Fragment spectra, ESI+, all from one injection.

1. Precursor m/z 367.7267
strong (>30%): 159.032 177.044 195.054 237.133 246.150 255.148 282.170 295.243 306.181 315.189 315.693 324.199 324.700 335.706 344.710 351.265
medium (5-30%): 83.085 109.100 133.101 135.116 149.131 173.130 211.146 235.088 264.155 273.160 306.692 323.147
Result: Small ions: 133.101 C10H13+, 83.085 C6H11+. RT 566 s.

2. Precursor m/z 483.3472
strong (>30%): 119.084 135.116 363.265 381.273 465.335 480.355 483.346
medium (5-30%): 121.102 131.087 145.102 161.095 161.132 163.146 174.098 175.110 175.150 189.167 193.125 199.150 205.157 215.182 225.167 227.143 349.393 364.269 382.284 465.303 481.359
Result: Ion formula probably C31H47O4+. RT 567 s.

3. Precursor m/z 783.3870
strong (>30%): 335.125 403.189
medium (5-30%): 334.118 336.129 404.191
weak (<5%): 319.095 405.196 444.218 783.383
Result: Ion formula probably C48H56NaO8+. RT 560 s.

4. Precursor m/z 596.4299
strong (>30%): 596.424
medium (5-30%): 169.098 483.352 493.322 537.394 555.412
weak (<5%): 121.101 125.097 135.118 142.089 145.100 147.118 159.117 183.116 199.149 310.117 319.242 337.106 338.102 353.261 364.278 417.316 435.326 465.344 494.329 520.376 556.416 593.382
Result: Ranked ion formulas (unconfirmed): C32H58N3O7+ (score 0.12, explains 87%). Small ions: 159.117 C12H15+, 135.118 C10H15+, 125.097 C8H13O+, 121.101 C9H13+. RT 564 s.

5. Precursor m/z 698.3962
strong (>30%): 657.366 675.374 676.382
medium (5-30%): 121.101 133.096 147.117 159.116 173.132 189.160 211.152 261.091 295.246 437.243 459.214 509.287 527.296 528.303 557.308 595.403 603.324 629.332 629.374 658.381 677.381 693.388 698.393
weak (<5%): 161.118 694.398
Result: Small ions: 147.117 C11H15+, 133.096 C5H13N2O2+, 121.101 C9H13+. RT 567 s.

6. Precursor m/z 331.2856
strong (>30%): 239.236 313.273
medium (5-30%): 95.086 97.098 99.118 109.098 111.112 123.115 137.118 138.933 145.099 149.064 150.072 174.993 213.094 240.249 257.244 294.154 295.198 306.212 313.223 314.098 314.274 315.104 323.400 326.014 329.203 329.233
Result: Likely formula C19H38O4 ([M+H]+, ion C19H39O4+). RT 562 s.
Peak assignments: 95.086: C7H11+ | 99.118: C7H15+ | 123.115: C9H15+ | 239.236: C16H31O+ loss of C3H8O3 | 313.273: C19H37O3+ loss of H2O

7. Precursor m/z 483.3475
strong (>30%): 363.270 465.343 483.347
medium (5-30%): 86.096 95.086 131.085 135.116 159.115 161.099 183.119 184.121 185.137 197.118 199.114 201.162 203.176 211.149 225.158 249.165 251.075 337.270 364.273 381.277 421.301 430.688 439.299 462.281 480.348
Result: Small ions: 131.085 C10H11+, 95.086 C7H11+, 86.096 C5H12N+. RT 565 s.

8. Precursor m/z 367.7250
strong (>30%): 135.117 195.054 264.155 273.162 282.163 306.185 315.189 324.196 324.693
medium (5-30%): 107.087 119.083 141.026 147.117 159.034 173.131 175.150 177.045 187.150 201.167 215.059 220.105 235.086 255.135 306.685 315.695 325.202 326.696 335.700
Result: Losses from the precursor: CH4O to 335.700. Small ions: 147.117 C11H15+, 135.117 C10H15+, 107.087 C8H11+. RT 567 s.

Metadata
Organism: Citrus sinensis
Instrument: maXis 4G
Preparation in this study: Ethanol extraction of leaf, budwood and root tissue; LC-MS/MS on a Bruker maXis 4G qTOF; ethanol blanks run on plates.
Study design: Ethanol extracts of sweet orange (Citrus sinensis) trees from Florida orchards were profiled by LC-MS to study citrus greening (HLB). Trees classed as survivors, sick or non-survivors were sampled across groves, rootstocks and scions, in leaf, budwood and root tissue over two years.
Disease rating: 4.5
Extract: ethanol
Material: Roots
Strain: Parson Brown scion
Setting: orchard grove
Genotype: rootstock Sour Orange
Health: Sick
Data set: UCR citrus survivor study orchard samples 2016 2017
